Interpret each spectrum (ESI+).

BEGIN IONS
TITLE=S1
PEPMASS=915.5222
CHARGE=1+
307.1661 31 C19H24NaO2+
367.1880 3
409.2349 58 C24H34NaO4+
469.2559 100 C26H38NaO6+
END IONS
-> Ion formula probably C52H76NaO12+. Confidence 0.86. tR 12.9 min.

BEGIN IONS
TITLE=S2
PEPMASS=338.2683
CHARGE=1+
79.0544 8 C6H7+
81.0700 39 C6H9+
93.0699 11 C7H9+
95.0855 35 C7H11+
107.0854 7 C8H11+
109.1011 15 C8H13+
121.1012 6 C9H13+
123.1169 7 C9H15+
125.0709 19
135.1167 7 C10H15+
140.1435 8 C9H18N+
141.0658 6
153.0659 44
154.1227 12 C9H16NO+
166.1590 33 C11H20N+
172.1332 7 C9H18NO2+
261.2214 8 C18H29O+ (loss of C2H7NO2)
278.2471 15 C18H32NO+ (loss of C2H4O2)
279.2318 8 C18H31O2+ (loss of C2H5NO)
282.1233 11
296.2576 32 C18H34NO2+ (loss of C2H2O)
338.2687 100 precursor
END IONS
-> The ion is C20H36NO3+. Confidence 1.00. tR 13.0 min.

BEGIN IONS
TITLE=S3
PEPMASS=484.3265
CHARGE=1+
81.0700 19 C6H9+
93.0698 17 C7H9+
95.0855 18 C7H11+
105.0699 27 C8H9+
107.0854 18 C8H11+
131.0855 15 C10H11+
135.1167 16 C10H15+
145.1014 20 C11H13+
147.1167 15 C11H15+
159.1169 21 C12H15+
161.1320 20 C12H17+
163.1479 16 C12H19+
173.1324 13 C13H17+
175.1481 17 C13H19+
201.1635 28 C15H21+
203.1796 78 C15H23+
227.1796 40 C17H23+
245.1901 12 C17H25O+
251.1793 14 C19H23+
269.1895 20
287.2000 100
305.2109 38 C19H29O3+
END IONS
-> C26H46NO7+; most likely C26H42O7 as [M+NH4]+. No structure assigned. Confidence 0.95. tR 13.1 min.
Ranked candidates for C26H42O7 [M+NH4]+: CCC(C)C(=O)OC1CC(C)CC2C=CC(C)C(CCC(CC(O)CC(=O)O)OC(C)=O)C21 (in silico): 0.13 | not listed: 0.87

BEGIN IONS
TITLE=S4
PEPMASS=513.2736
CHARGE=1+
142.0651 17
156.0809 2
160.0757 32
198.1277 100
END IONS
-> Ranked ion formulas (unconfirmed): C32H37N2O4+ (100% of fragment height). Low-mass fragments fit 142.0651 C10H8N+. tR 13.1 min.

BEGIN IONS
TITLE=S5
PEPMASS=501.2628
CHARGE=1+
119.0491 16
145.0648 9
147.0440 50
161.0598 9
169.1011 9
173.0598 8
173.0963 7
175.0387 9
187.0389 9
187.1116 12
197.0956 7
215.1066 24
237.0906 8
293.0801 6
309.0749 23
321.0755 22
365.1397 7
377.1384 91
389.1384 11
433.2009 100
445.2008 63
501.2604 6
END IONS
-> Ranked ion formulas (unconfirmed): C32H37O5+ (100% of fragment height). Under C32H37O5+: fragments: 445.2008 C28H29O5+, 433.2009 C27H29O5+, 389.1384 C24H21O5+, 377.1384 C23H21O5+, 365.1397 C22H21O5+, 321.0755 C19H13O5+, 309.0749 C18H13O5+, 293.0801 C18H13O4+, 237.0906 C16H13O2+, 215.1066 C14H15O2+, 197.0956 C14H13O+, 187.1116 C13H15O+, 187.0389 C11H7O3+, 175.0387 C10H7O3+, 173.0963 C12H13O+, 173.0598 C11H9O2+, 169.1011 C13H13+, 161.0598 C10H9O2+, 147.0440 C9H7O2+, 145.0648 C10H9O+, 119.0491 C8H7O+. Neutral losses: C4H8 to 445.2008, C5H8 to 433.2009. tR 13.3 min.

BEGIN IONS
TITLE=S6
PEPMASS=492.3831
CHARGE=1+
83.0857 1 C6H11+
109.1013 1 C8H13+
150.1279 1 C10H16N+
196.1332 1 C11H18NO2+
209.1330 1 C16H17+
224.1559 1
235.1484 1 C18H19+
251.1650 1
278.1899 1 C20H24N+
298.1797 1 C19H24NO2+
306.2206 1 C22H28N+
313.2030 4 C20H27NO2+•
321.2445 1
322.2527 1 C23H32N+
340.2274 1 C22H30NO2+
351.2157 1
352.2271 13 C23H30NO2+
366.2434 1 C24H32NO2+
367.2506 11 C24H33NO2+•
446.3756 1
447.3499 1
492.3831 100 precursor
END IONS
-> Ion formula probably C33H50NO2+. Confidence 0.53. tR 13.3 min.

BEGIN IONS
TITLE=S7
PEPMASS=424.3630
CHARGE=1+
71.0858 20 C5H11+
73.0652 3
81.0700 3
83.0857 8 C6H11+
85.1013 16 C6H13+
89.0597 100
95.0856 7 C7H11+
97.1014 3
107.0704 3
107.0857 3
109.1014 6 C8H13+
123.0416 2
133.0859 54
151.0963 3
177.1124 12
206.0841 7
239.1493 23 C10H23O6+
257.2479 3
263.0816 31
281.0917 10
309.0863 21
407.3368 23 C22H47O6+ (loss of NH3)
END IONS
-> [M+NH4]+ of C22H46O6; probably Laureth-5, CCCCCCCCCCCCOCCOCCOCCOCCOCCO or a near isomer. Likely class: Organooxygen compounds. Confidence 0.77. tR 13.4 min.
Ranked candidates for C22H46O6 [M+NH4]+: Laureth-5, CCCCCCCCCCCCOCCOCCOCCOCCOCCO: 0.77 | not listed: 0.23

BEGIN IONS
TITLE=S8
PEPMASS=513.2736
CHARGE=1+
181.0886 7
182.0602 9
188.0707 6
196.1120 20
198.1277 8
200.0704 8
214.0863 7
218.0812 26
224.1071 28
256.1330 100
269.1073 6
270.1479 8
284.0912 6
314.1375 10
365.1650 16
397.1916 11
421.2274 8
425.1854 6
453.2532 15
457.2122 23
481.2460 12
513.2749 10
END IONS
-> Ranked ion formulas (unconfirmed): C24H41N4O6S+ (100% of fragment height); C32H37N2O4+ (95% of fragment height). Neutral losses: C4H8 to 457.2122, C2H4O2 to 453.2532. tR 13.7 min.

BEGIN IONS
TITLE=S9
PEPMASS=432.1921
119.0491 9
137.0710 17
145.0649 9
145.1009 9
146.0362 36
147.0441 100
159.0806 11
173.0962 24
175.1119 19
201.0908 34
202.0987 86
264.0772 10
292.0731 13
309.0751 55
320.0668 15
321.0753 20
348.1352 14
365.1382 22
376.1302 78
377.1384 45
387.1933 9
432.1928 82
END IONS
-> Ranked ion formulas (unconfirmed): C25H26N3O4+ (100% of fragment height). Neutral losses: C4H8 to 376.1302. Low-mass fragments fit 145.1009 C11H13+, 137.0710 C7H9N2O+. tR 13.9 min.

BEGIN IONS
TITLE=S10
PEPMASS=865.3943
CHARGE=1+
119.0489 4
133.0283 7 C8H5O2+
147.0440 83 C9H7O2+
161.0231 6 C9H5O3+
161.0595 3
175.0393 3
201.0910 2
225.0914 3
235.0755 3
237.0904 3
253.0855 4 C16H13O3+
263.0697 3
265.0858 3
281.0797 5 C17H13O4+
293.0808 2
303.1377 2
309.0750 99 C18H13O5+
321.0755 21 C19H13O5+
365.1386 48 C22H21O5+
377.1385 100 C23H21O5+
433.2009 72 C27H29O5+
447.3476 5
END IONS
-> C54H57O10+; most likely C27H28O5 as [2M+H]+. No structure assigned. Another ion of the same compound would help confirm this. Confidence 0.81. tR 13.9 min.

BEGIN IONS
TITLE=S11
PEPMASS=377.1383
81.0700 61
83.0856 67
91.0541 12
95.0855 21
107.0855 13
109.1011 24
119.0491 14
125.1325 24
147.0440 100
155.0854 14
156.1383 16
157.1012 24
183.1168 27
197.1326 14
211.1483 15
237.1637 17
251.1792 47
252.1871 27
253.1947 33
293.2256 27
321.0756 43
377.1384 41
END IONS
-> Neutral losses: C4H8 to 321.0756. Low-mass fragments fit 157.1012 C12H13+, 156.1383 C9H18NO+, 155.0854 C12H11+, 125.1325 C9H17+, 109.1011 C8H13+, 107.0855 C8H11+, 95.0855 C7H11+, 91.0541 C7H7+, 83.0856 C6H11+, 81.0700 C6H9+. tR 14.0 min.

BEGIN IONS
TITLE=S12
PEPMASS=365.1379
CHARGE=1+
91.0544 4 C7H7+
95.0856 2
105.0337 3
119.0493 4 C8H7O+
121.0286 3
133.0284 13 C8H5O2+
147.0440 91 C9H7O2+
161.0233 8 C9H5O3+
207.0806 3
225.0917 3
235.0747 4
253.0862 4
263.0699 5 C17H11O3+
281.0798 7 C17H13O4+ (loss of C5H8O)
309.0750 100 C18H13O5+ (loss of C4H8)
END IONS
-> Tentatively CC(C)=CCc1cc(C=C2OC(=O)C(c3ccc(O)cc3)=C2O)ccc1O or a related isomer (C22H20O5, [M+H]+). Confidence 0.51. tR 14.0 min.
Ranked candidates for C22H20O5 [M+H]+: CC(C)=CCc1cc(C=C2OC(=O)C(c3ccc(O)cc3)=C2O)ccc1O: 0.15 | CC(C)=CCc1ccc(C2=C(O)C(=Cc3ccc(O)cc3)OC2=O)cc1O: 0.06 | not listed: 0.79

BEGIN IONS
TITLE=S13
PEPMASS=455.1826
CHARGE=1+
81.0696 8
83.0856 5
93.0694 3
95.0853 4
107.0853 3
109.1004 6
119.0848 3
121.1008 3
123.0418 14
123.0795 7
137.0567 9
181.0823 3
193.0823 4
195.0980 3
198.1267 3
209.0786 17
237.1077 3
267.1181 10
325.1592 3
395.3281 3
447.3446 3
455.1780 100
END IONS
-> Low-mass fragments fit 121.1008 C9H13+, 119.0848 C9H11+, 107.0853 C8H11+, 95.0853 C7H11+, 93.0694 C7H9+, 83.0856 C6H11+, 81.0696 C6H9+. tR 14.1 min.

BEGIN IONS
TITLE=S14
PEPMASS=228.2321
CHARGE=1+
70.0654 14 C4H8N+
71.0860 2
81.0701 2 C6H9+
83.0855 10 C6H11+
84.0808 15 C5H10N+
95.0855 2 C7H11+
97.1012 6 C7H13+
98.0966 1
109.1009 1
124.0840 1
144.0807 6
148.9717 1
172.0759 40
192.8177 1
210.2217 6 C14H28N+ (loss of H2O)
228.2324 100 precursor
END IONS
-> C14H30NO+; most likely C14H29NO as [M+H]+. No structure assigned. Confidence 0.89. tR 14.1 min.
Ranked candidates for C14H29NO [M+H]+: N-tetradecylidenehydroxylamine, CCCCCCCCCCCCCC=NO: 0.14 | not listed: 0.86

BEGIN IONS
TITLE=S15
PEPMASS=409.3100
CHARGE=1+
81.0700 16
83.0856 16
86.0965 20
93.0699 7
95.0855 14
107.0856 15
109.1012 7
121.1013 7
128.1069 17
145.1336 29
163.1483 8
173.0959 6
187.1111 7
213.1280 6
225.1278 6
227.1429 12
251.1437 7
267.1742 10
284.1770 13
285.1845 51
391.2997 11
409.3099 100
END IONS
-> Neutral losses: H2O to 391.2997. Low-mass fragments fit 163.1483 C12H19+, 145.1336 C7H17N2O+, 128.1069 C7H14NO+, 121.1013 C9H13+, 109.1012 C8H13+, 107.0856 C8H11+, 95.0855 C7H11+, 93.0699 C7H9+, 86.0965 C5H12N+, 83.0856 C6H11+, 81.0700 C6H9+. Possible markers: 86.0965 (leucine or isoleucine immonium). tR 14.2 min.

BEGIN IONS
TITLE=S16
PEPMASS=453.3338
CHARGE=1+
74.0005 2
123.0416 4
178.8817 2
187.0364 100 C9H8NaO3+
205.0471 2
316.1008 2
323.1459 2
407.2457 3
453.3342 35 precursor
END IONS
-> Ion formula probably C28H46NaO3+. Confidence 0.58. tR 14.8 min.
Ranked candidates for C28H46O3 [M+Na]+: Cc1c(O)cc2c(c1C=O)OC(C)(CCCC(C)CCCC(C)CCCC(C)C)CC2: 0.11 | Cc1cc(O)c(C=O)c2c1OC(C)(CCCC(C)CCCC(C)CCCC(C)C)CC2: 0.10 | CC(=O)c1c(O)ccc2c1OC(C)(CCCC(C)CCCC(C)CCCC(C)C)CC2: 0.06 | CC(=O)c1cc2c(cc1O)OC(C)(CCCC(C)CCCC(C)CCCC(C)C)CC2: 0.04 | not listed: 0.69

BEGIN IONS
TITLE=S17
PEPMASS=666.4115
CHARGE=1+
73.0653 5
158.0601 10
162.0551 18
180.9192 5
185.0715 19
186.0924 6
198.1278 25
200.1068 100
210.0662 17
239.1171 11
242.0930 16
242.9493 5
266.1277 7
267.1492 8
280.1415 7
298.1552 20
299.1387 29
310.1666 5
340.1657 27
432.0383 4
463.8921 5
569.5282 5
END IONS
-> Ranked ion formulas (unconfirmed): C38H56N3O7+ (88% of fragment height). tR 14.9 min.

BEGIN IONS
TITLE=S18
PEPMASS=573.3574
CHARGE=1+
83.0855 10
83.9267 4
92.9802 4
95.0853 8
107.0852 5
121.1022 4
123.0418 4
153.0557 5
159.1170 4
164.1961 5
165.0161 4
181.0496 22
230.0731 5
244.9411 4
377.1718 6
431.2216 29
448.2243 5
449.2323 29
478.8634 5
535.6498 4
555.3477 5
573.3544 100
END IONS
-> Neutral losses: H2O to 555.3477. Low-mass fragments fit 159.1170 C12H15+, 107.0852 C8H11+, 95.0853 C7H11+, 83.0855 C6H11+. tR 15.0 min.

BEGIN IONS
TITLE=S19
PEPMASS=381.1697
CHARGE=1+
84.0809 7
107.0495 21 C7H7O+
112.0757 7
121.0286 22 C7H5O2+
126.0916 7
131.0490 55 C9H7O+
159.0445 28 C10H7O2+
175.1116 12 C12H15O+
187.0393 13 C11H7O3+
207.0807 14 C15H11O+
219.0645 10 C12H11O4+
235.0754 100 C16H11O2+
237.0912 32 C16H13O2+
247.0753 21 C17H11O2+
265.0844 32
281.0805 57 C17H13O4+
291.1704 16
293.0807 54 C18H13O4+ (loss of C5H12O)
303.1379 13 C21H19O2+ (loss of C2H6O3)
321.1476 6 C21H21O3+ (loss of C2H4O2)
325.1076 7 C19H17O5+ (loss of C4H8)
336.2292 16
END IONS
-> C23H25O5+; most likely C23H24O5 as [M+H]+. No structure assigned. Confidence 0.77. tR 15.7 min.
Ranked candidates for C23H24O5 [M+H]+: 4-Demethoxycarbonyl-2-O-methylbutyrolactone I, COC1=C(c2ccc(O)cc2)C(Cc2ccc(O)c(CC=C(C)C)c2)OC1=O: 0.21 | asperteretone B, COC1OC(=O)C(c2ccc(O)cc2)=C1Cc1ccc(O)c(CC=C(C)C)c1: 0.17 | asperteretal D, COC1OC(=O)C(Cc2ccc(O)c(CC=C(C)C)c2)=C1c1ccc(O)cc1: 0.16 | asperteretone D, COC1OC(=O)C(c2ccc(O)cc2)=C1Cc1ccc2c(c1)CCC(C)(C)O2: 0.06 | not listed: 0.40

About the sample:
Species: Ampelomyces
Instrument: Q Exactive
Material: fungal Mycelia
Method: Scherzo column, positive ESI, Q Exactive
Extract: methanol-water (1:1)
Dataset: Tomato Endophyte Positive Mode
